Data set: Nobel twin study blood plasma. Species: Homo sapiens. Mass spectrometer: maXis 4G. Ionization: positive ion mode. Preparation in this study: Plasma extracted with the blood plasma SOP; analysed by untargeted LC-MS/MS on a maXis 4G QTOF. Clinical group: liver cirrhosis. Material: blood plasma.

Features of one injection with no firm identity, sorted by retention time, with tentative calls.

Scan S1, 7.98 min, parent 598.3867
598.3840 558 precursor
595.8000 71
595.3806 113
595.3355 73
568.2220 63
560.2873 82
549.2571 90
541.3610 92
521.3608 65 C27H54O7P+ (C5H3N lost)
508.2073 63
479.2040 67
469.2145 69
460.2916 67
435.2106 98
413.6628 69
405.2570 104
342.3141 117 C24H40N+
341.3047 999 C21H41O3+
336.2304 107 C16H35NO4P+
327.1443 71
321.2372 71
313.1629 194
299.1382 73
284.0183 73
255.0199 71 C14H8O3P+
248.9243 65
245.0723 61
202.9943 82
184.0701 336
166.0507 63
155.0075 61
124.9998 150 C2H6O4P+
104.1053 244
98.9844 100 H4O4P+
95.0851 86 C7H11+
86.0921 90
ID: Tentative composition C32H57NO7P+. Class: Glycerophospholipids. Estimated probability 0.80.

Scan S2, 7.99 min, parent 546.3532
546.3519 999 precursor
544.8434 31
544.3508 59
543.8484 114
543.3363 34
530.3522 26
488.2813 69
487.2847 323
486.2809 25
447.2012 29
389.2745 23
364.2874 29
342.3156 100 C24H40N+
341.3058 328
323.1454 25
321.1706 47
285.2838 41
240.0975 45
213.0496 25
184.0717 189 C9H12O4+•
171.1124 25
155.1820 26
146.9808 560 C2H5NaO4P+
140.0651 24
125.0054 30
123.1155 36
120.9398 32
115.9600 29
109.1021 52
86.0960 124 C5H12N+
86.0812 27
81.0687 47
ID: A weak lead: LPC 18:0, C26H54NO7P, [M+Na]+. Estimated probability 0.68.

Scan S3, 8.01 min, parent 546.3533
546.3532 999 precursor
544.3468 60
543.8469 100
543.3449 180
489.2914 24
488.2798 80
487.2792 302 C23H45NaO7P+ (C3H9N lost)
342.3076 71
341.3031 408
240.0986 43
184.0763 29 C12H10NO+
181.0235 23 C3H11NaO5P+
162.9463 32
146.9816 485 C2H5NaO4P+
109.1018 30 C8H13+
104.1069 50 C5H14NO+
86.0957 123 C5H12N+
ID: Likely the lipid LPC 18:0 (C26H54NO7P, [M+Na]+). Estimated probability 0.76.

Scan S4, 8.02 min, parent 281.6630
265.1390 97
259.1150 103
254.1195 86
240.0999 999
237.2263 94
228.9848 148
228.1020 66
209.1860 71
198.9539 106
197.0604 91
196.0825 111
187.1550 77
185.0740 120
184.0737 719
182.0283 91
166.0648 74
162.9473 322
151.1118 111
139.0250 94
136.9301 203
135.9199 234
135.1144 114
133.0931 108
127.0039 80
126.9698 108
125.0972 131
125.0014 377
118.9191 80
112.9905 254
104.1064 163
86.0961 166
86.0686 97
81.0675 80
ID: No formula scored well. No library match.

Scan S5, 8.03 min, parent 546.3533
546.3528 999 precursor
544.3451 57
543.8447 125
543.3446 144
488.2859 49
487.2793 289 C23H45NaO7P+ (C3H9N lost)
369.2444 19
342.3079 86
341.3039 355 C21H41O3+
260.9233 22
240.0961 18
184.0724 63
164.9922 19 C2H7NaO5P+
162.9461 31
146.9822 357 C2H5NaO4P+
104.1069 42 C5H14NO+
86.0958 100 C5H12N+
ID: Likely the lipid LPC 18:0 (C26H54NO7P, [M+Na]+). Estimated probability 0.76.

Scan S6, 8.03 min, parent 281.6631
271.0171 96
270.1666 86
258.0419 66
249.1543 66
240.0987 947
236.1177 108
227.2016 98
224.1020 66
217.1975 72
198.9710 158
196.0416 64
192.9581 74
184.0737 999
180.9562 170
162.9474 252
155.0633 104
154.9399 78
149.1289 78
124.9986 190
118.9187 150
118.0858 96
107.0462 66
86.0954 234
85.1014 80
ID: No formula scored well. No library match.

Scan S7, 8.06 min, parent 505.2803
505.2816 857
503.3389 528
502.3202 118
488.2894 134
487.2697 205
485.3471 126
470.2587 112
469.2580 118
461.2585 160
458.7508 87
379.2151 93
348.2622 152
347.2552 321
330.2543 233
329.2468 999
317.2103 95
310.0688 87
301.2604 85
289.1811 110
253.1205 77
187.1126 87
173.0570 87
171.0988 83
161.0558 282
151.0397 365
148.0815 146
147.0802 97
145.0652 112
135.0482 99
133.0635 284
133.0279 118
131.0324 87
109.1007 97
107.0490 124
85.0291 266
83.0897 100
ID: Tentative composition C28H41O8+.

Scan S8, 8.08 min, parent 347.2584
347.2575 703 precursor
330.2514 110
329.2477 388 C22H33O2+ (H2O lost)
301.2488 52
189.0909 51 C12H13O2+ (C10H22O lost)
185.0959 50 C13H13O+ (C9H22O2 lost)
175.0724 94
161.0600 157 C10H9O2+ (C12H26O lost)
159.0809 69 C11H11O+ (C11H24O2 lost)
152.0394 85
151.0391 999 C8H7O3+ (C14H28 lost)
147.0832 79
135.0418 45
133.0655 87 C9H9O+
133.0271 365
ID: [M+H]+ of C22H34O3; a weak lead is Ginkgolic acid, CCCCCCC=CCCCCCCCc1cccc(O)c1C(=O)O or something close to it. A better scan would help confirm this. Estimated probability 0.60.
Ranked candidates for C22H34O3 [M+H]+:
Ginkgolic acid, CCCCCCC=CCCCCCCCc1cccc(O)c1C(=O)O (0.13)
CCCCCC=CCCCCCCCCc1cccc(O)c1C(=O)O (in silico) (0.03)
not listed (0.84)

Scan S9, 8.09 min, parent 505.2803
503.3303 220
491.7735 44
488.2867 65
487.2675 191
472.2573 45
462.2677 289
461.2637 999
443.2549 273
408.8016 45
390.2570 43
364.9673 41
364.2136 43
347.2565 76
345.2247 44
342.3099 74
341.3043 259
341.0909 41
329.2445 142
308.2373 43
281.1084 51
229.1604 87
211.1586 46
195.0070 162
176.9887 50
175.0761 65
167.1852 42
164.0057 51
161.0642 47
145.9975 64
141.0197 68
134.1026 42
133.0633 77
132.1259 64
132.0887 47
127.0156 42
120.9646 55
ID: Tentative composition C28H41O8+. A better scan would help confirm this.

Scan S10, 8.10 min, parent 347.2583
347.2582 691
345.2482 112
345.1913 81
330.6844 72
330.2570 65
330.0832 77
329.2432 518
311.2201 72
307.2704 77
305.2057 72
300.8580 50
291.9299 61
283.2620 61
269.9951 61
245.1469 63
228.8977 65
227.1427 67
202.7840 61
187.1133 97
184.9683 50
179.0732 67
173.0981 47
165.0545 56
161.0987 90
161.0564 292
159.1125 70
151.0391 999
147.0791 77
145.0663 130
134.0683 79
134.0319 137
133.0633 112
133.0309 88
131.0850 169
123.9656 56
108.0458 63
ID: Composition C22H35O3+; not identified further. Possibly formed in the source.

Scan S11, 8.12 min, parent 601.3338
585.3336 41
583.3240 98 C27H52O11P+ (H2O lost)
565.3111 82 C27H50O10P+ (2 H2O lost)
421.2699 50 C21H42O6P+ (C6H12O6 lost)
342.3067 194
341.3051 999 C21H41O3+
173.0210 41 C3H10O6P+
155.0107 102 C3H8O5P+
98.9818 60
97.1014 53 C7H13+
85.0998 41
ID: Likely the lipid LPI 18:0 (C27H53O12P, [M+H]+). Estimated probability 0.76.

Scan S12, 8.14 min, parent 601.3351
584.3287 63
583.3240 138 C27H52O11P+ (H2O lost)
565.3190 71
421.2730 73
342.3094 201
341.3054 999 C21H41O3+
155.0091 75
ID: Likely the lipid LPI 18:0 (C27H53O12P, [M+H]+). Estimated probability 0.79.

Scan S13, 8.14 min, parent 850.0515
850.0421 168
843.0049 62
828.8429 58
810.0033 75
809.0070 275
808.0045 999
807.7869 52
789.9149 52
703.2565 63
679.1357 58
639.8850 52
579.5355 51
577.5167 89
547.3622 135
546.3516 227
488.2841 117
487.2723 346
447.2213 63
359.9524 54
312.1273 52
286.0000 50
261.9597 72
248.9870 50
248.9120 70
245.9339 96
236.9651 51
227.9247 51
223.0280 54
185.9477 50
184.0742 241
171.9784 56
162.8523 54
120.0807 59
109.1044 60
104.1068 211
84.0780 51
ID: Precursor loses C3H6 to 808.0045. By mass alone: 120.0807 C8H10N+, 104.1068 C5H14NO+. No formula scored well. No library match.

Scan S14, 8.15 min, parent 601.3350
584.3319 48
583.3243 126 C27H52O11P+ (H2O lost)
565.3148 82 C27H50O10P+ (2 H2O lost)
342.3093 231
341.3052 999 C21H41O3+
155.0104 77 C3H8O5P+
ID: Likely the lipid LPI 18:0 (C27H53O12P, [M+H]+). Estimated probability 0.79.

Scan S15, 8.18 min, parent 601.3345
584.3303 58
583.3239 116 C27H52O11P+ (H2O lost)
565.3130 92 C27H50O10P+ (2 H2O lost)
421.2693 46 C21H42O6P+ (C6H12O6 lost)
342.3095 189
341.3055 999 C21H41O3+
155.0097 155 C3H8O5P+
ID: Likely the lipid LPI 18:0 (C27H53O12P, [M+H]+). Estimated probability 0.79.

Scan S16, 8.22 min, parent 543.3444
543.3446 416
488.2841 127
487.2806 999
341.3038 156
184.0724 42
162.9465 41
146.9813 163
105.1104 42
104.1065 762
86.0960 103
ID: Precursor loses C4H8 to 487.2806. By mass alone: 104.1065 C5H14NO+, 86.0960 C5H12N+. No formula scored well. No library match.
